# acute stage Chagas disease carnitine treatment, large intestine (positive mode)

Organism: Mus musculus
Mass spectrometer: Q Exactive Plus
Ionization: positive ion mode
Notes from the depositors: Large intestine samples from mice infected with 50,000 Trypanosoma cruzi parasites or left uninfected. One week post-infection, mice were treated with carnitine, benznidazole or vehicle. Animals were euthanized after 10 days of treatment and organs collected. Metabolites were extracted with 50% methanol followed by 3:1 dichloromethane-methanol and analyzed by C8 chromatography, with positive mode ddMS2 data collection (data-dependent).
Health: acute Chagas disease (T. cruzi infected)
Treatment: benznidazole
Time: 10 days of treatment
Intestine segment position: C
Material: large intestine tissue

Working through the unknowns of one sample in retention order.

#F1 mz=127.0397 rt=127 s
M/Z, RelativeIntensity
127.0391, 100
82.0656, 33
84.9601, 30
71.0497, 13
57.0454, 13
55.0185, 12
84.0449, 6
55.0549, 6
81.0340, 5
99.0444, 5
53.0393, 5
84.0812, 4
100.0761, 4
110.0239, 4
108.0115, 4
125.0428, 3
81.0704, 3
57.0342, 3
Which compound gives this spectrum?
Precursor loses CO to 99.0444, CH2O2 to 81.0340, C2H2O3 to 53.0393. Fragments with one fitting formula: 99.0444 C5H7O2+, 81.0340 C5H5O+, 71.0497 C4H7O+, 57.0454 C2H5N2+, 57.0342 C3H5O+, 55.0549 C4H7+, 55.0185 C3H3O+, 53.0393 C4H5+. No formula scored well. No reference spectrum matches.

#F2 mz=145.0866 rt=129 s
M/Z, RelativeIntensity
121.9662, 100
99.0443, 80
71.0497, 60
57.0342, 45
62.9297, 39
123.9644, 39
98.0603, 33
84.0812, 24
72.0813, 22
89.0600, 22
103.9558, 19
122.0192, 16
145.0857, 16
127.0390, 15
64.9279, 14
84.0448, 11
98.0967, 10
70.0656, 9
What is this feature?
Precursor loses C2H6O to 99.0443. Fragments with one fitting formula: 99.0443 C5H7O2+, 98.0603 C5H8NO+, 89.0600 C4H9O2+, 84.0812 C5H10N+, 84.0448 C4H6NO+, 72.0813 C4H10N+, 71.0497 C4H7O+, 70.0656 C4H8N+, 57.0342 C3H5O+. No formula scored well. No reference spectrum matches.

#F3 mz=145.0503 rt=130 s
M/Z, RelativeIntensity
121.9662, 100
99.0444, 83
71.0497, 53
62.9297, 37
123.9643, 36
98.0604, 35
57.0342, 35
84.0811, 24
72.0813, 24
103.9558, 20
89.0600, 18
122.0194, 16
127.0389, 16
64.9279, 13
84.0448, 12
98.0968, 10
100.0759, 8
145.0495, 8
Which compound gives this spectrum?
Precursor loses H2O to 127.0389, CH2O2 to 99.0444, C2H2O3 to 71.0497. Fragments with one fitting formula: 99.0444 C5H7O2+, 89.0600 C4H9O2+, 84.0448 C4H6NO+, 71.0497 C4H7O+, 57.0342 C3H5O+. No formula scored well. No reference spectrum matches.

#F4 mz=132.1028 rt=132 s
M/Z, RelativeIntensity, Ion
86.0968, 100, C5H12N+
90.0553, 27, C3H8NO2+
84.0448, 16, C4H6NO+
87.1001, 6, 
69.0704, 5, C5H9+
85.0480, 4, 
130.1590, 4, 
What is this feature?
Tentatively Leucine, CC(C)CC(N)C(=O)O or a related isomer (C6H13NO2, [M+H]+). Class: Carboxylic acids and derivatives. Confidence 0.65.
Ranked candidates for C6H13NO2 [M+H]+: Leucine, CC(C)CC(N)C(=O)O: 0.65; Isoleucine, CCC(C)C(N)C(=O)O: 0.05; other: 0.30

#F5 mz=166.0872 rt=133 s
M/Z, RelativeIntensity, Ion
120.0808, 100, C8H10N+
84.9601, 63, 
121.0842, 8, 
103.0545, 7, C8H7+
124.0505, 6, 
Identity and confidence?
[M+H]+ of C9H11NO2; best candidate, uncertain: Phenylalanine, NC(Cc1ccccc1)C(=O)O. Confidence 0.56.
Ranked candidates for C9H11NO2 [M+H]+: Phenylalanine, NC(Cc1ccccc1)C(=O)O: 0.56; other: 0.44

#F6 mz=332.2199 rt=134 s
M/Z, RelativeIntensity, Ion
72.0813, 100, C4H10N+
201.1232, 53, C9H17N2O3+
74.0605, 48, C3H8NO+
173.1283, 34, C8H17N2O2+
233.1492, 31, C10H21N2O4+
128.1070, 21, C7H14NO+
86.0968, 18, C5H12N+
132.1018, 12, C6H14NO2+
55.0549, 8, C4H7+
56.0502, 6, C3H6N+
202.1267, 5, 
314.2065, 5, 
187.1440, 5, C9H19N2O2+
138.0912, 5, C8H12NO+
Which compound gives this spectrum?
Likely formula C15H29N3O5 ([M+H]+, ion C15H30N3O5+). Confidence 0.97.
Ranked candidates for C15H29N3O5 [M+H]+: Leu-Thr-Val, CC(C)CC(N)C(=O)NC(C(=O)NC(C(=O)O)C(C)C)C(C)O: 0.07; Val-Thr-Leu, CC(C)CC(NC(=O)C(NC(=O)C(N)C(C)C)C(C)O)C(=O)O: 0.07; other: 0.86

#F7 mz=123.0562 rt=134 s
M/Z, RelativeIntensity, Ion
123.0554, 100, C6H7N2O+ (precursor)
80.0500, 25, C5H6N+
96.0447, 9, C5H6NO+
78.0343, 4, C5H4N+
95.0495, 2, 
106.0290, 2, C6H4NO+
81.0533, 1, 
105.0702, 1, 
Which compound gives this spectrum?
Tentatively Nicotinamide, NC(=O)c1cccnc1 or a related isomer (C6H6N2O, [M+H]+). Class: Pyridines and derivatives. Confidence 0.65.
Ranked candidates for C6H6N2O [M+H]+: Nicotinamide, NC(=O)c1cccnc1: 0.40; other: 0.60

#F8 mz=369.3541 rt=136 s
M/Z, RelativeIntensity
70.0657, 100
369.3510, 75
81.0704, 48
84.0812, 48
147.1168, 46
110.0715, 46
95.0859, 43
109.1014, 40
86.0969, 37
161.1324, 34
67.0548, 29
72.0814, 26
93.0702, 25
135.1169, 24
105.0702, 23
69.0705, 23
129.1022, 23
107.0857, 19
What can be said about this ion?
Fragments with one fitting formula: 161.1324 C12H17+, 147.1168 C11H15+, 135.1169 C10H15+, 110.0715 C5H8N3+, 109.1014 C8H13+, 107.0857 C8H11+, 105.0702 C8H9+, 95.0859 C7H11+, 93.0702 C7H9+, 86.0969 C5H12N+, 84.0812 C5H10N+, 81.0704 C6H9+, 72.0814 C4H10N+, 70.0657 C4H8N+, 69.0705 C5H9+, 67.0548 C5H7+. No formula scored well. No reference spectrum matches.

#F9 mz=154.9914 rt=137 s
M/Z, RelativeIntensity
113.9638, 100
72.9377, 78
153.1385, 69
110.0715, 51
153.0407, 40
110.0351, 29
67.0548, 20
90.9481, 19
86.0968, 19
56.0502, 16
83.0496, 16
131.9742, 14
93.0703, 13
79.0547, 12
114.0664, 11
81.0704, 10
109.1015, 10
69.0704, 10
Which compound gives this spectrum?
Likely iron adduct ion: FeC4H7N2O+. Confidence 0.94.

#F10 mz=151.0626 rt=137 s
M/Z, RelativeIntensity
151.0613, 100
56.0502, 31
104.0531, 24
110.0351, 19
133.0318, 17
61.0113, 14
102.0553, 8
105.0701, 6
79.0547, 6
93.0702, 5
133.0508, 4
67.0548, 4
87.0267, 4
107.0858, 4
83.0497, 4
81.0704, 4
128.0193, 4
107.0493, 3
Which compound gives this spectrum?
The ion is C6H7N4O+.

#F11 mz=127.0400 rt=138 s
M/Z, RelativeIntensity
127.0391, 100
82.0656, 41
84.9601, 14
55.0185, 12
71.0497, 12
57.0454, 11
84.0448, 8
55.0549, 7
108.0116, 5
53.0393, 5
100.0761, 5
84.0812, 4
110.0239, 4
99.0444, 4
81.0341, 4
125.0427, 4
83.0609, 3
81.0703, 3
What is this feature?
Precursor loses CO to 99.0444, CH2O2 to 81.0341, C2H2O3 to 53.0393. Fragments with one fitting formula: 99.0444 C5H7O2+, 81.0341 C5H5O+, 71.0497 C4H7O+, 57.0454 C2H5N2+, 55.0549 C4H7+, 55.0185 C3H3O+, 53.0393 C4H5+. No formula scored well. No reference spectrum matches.

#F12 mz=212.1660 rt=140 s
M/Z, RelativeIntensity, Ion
97.0651, 100, C6H9O+
212.1643, 65, C12H22NO2+ (precursor)
70.0657, 45, C4H8N+
195.1372, 44, 
86.0968, 43, C5H12N+
81.0704, 29, C6H9+
67.0548, 29, C5H7+
72.0813, 26, C4H10N+
71.0497, 25, C4H7O+
93.0703, 24, C7H9+
55.0549, 24, C4H7+
95.0859, 20, C7H11+
79.0548, 18, C6H7+
69.0705, 18, C5H9+
109.1013, 17, C8H13+
55.0186, 16, C3H3O+
83.0860, 16, C6H11+
107.0858, 16, C8H11+
Identity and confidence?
Best ion formula, uncertain: C12H22NO2+. Confidence 0.89.

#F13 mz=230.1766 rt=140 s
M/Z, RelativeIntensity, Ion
184.1696, 100, C11H22NO+
230.1749, 18, C12H24NO3+ (precursor)
72.0814, 15, C4H10N+
185.1730, 11, 
166.1590, 10, C11H20N+
70.0657, 6, C4H8N+
55.0550, 5, C4H7+
Identity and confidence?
Likely formula C12H23NO3 ([M+H]+, ion C12H24NO3+). Class: Carboxylic acids and derivatives. Confidence 0.82.

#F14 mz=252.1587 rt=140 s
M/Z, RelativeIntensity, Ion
252.1569, 100, C12H23NNaO3+ (precursor)
84.0812, 11, C5H10N+
67.0548, 9, C5H7+
81.0704, 9, C6H9+
95.0859, 8, C7H11+
208.1324, 8, C10H19NNaO2+
137.0457, 8, 
69.0705, 7, C5H9+
120.0810, 7, C8H10N+
70.0657, 7, C4H8N+
79.0547, 7, C6H7+
93.0701, 6, C7H9+
190.1228, 6, 
55.0549, 6, C4H7+
91.0546, 5, C7H7+
105.0701, 5, C8H9+
72.0813, 4, C4H10N+
107.0857, 4, C8H11+
Annotation?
Best ion formula, uncertain: C12H23NNaO3+. Another ion of the same compound would help confirm this. Confidence 0.77.

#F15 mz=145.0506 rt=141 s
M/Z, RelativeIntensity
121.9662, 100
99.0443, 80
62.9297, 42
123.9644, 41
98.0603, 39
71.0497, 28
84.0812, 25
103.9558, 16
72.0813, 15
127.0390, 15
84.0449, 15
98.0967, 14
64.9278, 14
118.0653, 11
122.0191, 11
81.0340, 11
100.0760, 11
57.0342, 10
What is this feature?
Precursor loses CH2O2 to 99.0443, CH2O2 + H2O to 81.0340, C2H2O3 to 71.0497. Fragments with one fitting formula: 99.0443 C5H7O2+, 84.0449 C4H6NO+, 81.0340 C5H5O+, 71.0497 C4H7O+, 57.0342 C3H5O+. No formula scored well. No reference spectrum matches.

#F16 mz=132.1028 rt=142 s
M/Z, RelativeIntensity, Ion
86.0968, 100, C5H12N+
90.0553, 31, C3H8NO2+
84.0448, 16, C4H6NO+
87.1001, 6, 
69.0705, 6, C5H9+
132.1018, 4, C6H14NO2+ (precursor)
85.0481, 4, 
84.0812, 4, C5H10N+
Which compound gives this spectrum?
Tentatively Leucine, CC(C)CC(N)C(=O)O or a related isomer (C6H13NO2, [M+H]+). Class: Carboxylic acids and derivatives. Confidence 0.65.
Ranked candidates for C6H13NO2 [M+H]+: Leucine, CC(C)CC(N)C(=O)O: 0.65; Isoleucine, CCC(C)C(N)C(=O)O: 0.05; other: 0.30

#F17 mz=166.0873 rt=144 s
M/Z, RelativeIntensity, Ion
120.0808, 100, C8H10N+
84.9601, 51, 
121.0842, 8, 
103.0545, 6, C8H7+
124.0506, 6, 
166.0861, 4, C9H12NO2+ (precursor)
Best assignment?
[M+H]+ of C9H11NO2; best candidate, uncertain: Phenylalanine, NC(Cc1ccccc1)C(=O)O. Confidence 0.56.
Ranked candidates for C9H11NO2 [M+H]+: Phenylalanine, NC(Cc1ccccc1)C(=O)O: 0.56; other: 0.44

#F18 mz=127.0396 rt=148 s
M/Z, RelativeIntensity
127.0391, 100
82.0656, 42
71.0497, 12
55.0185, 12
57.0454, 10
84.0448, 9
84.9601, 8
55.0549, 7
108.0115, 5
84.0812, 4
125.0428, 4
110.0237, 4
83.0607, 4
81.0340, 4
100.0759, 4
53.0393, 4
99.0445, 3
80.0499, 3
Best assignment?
Precursor loses CH2O2 to 81.0340. Fragments with one fitting formula: 99.0445 C5H7O2+, 81.0340 C5H5O+, 71.0497 C4H7O+, 57.0454 C2H5N2+, 55.0549 C4H7+, 55.0185 C3H3O+, 53.0393 C4H5+. No formula scored well. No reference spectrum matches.

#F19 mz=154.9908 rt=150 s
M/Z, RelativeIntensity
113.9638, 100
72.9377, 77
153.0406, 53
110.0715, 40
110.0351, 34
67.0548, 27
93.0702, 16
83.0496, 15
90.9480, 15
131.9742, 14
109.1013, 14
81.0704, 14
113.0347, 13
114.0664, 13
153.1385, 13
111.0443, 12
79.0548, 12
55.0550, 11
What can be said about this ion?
Likely iron adduct ion: FeC4H7N2O+. Confidence 0.94.

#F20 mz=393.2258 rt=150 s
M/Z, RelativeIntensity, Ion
393.2241, 100, C20H34NaO6+ (precursor)
375.2136, 16, C20H32NaO5+
376.2153, 3, 
149.0232, 2, C8H5O3+
137.0459, 1, 
166.0867, 1, 
71.0860, 1, C5H11+
Best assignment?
[M+Na]+ of C20H34O6; best candidate, uncertain: 6-keto-PGF1a, CCCCCC(O)C=CC1C(O)CC(O)C1CC(=O)CCCCC(=O)O. Confidence 0.67.
Ranked candidates for C20H34O6 [M+Na]+: 6-keto-PGF1a, CCCCCC(O)C=CC1C(O)CC(O)C1CC(=O)CCCCC(=O)O: 0.67; grayanotoxin III, CC1(O)CC23CC(O)C4(O)C(CC(O)C4(C)C)C(C)(O)C2CCC1C3O: 0.05; CC1(O)CC23CC1CCC2C(C)(O)C1CC(O)C(C)(C)C1(O)C(O)C3O: 0.04; Kalmanol, CC1(O)CC2(O)CC(O)C3(O)C(CC(O)C3(C)C)C(C)(O)C3CCC1C32: 0.03; other: 0.21

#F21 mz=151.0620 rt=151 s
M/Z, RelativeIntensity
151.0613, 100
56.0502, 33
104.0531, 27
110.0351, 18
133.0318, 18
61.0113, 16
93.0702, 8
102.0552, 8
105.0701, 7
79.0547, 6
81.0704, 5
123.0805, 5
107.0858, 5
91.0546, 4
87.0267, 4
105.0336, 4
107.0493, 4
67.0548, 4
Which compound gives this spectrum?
The ion is C6H7N4O+.

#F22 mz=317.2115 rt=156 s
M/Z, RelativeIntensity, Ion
317.2105, 100, C20H29O3+ (precursor)
301.2155, 97, 
91.0546, 84, C7H7+
105.0701, 77, C8H9+
131.0855, 75, C10H11+
79.0547, 72, C6H7+
67.0548, 68, C5H7+
117.0700, 65, C9H9+
81.0704, 64, C6H9+
93.0703, 58, C7H9+
129.0700, 53, C10H9+
143.0855, 51, C11H11+
119.0856, 49, C9H11+
137.0457, 47, 
145.1010, 46, C11H13+
299.1992, 45, 
95.0859, 44, C7H11+
55.0550, 43, C4H7+
What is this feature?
Best ion formula, uncertain: C20H29O3+. Confidence 0.81.

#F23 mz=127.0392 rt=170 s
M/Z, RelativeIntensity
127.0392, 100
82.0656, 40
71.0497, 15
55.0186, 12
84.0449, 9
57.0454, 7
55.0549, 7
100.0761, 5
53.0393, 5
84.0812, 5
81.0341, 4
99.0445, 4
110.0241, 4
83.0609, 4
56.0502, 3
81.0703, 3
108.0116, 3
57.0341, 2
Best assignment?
Precursor loses CO to 99.0445, CH2O2 to 81.0341, C2H2O3 to 53.0393. Fragments with one fitting formula: 99.0445 C5H7O2+, 81.0341 C5H5O+, 71.0497 C4H7O+, 57.0454 C2H5N2+, 57.0341 C3H5O+, 55.0549 C4H7+, 55.0186 C3H3O+, 53.0393 C4H5+. No formula scored well. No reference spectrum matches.

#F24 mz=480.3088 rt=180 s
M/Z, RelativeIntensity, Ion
339.2884, 100, 
104.1073, 76, C5H14NO+
86.0969, 71, C5H12N+
341.3040, 50, 
124.9999, 42, C2H6O4P+
62.0607, 32, C2H8NO+
184.0732, 29, C5H15NO4P+
69.0704, 25, C5H9+
340.2923, 21, 
95.0858, 19, C7H11+
57.0706, 17, C4H9+
55.0549, 16, C4H7+
83.0860, 15, C6H11+
98.9843, 14, H4O4P+
81.0702, 14, C6H9+
67.0549, 13, C5H7+
60.0815, 12, C3H10N+
97.1016, 11, C7H13+
Annotation?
The ion is C23H47NO7P+. Class: Glycerophospholipids. Confidence 1.00.

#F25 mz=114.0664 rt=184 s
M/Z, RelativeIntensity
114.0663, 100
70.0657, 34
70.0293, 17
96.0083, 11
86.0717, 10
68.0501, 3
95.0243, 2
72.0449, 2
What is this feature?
Likely formula C4H7N3O ([M+H]+, ion C4H8N3O+).
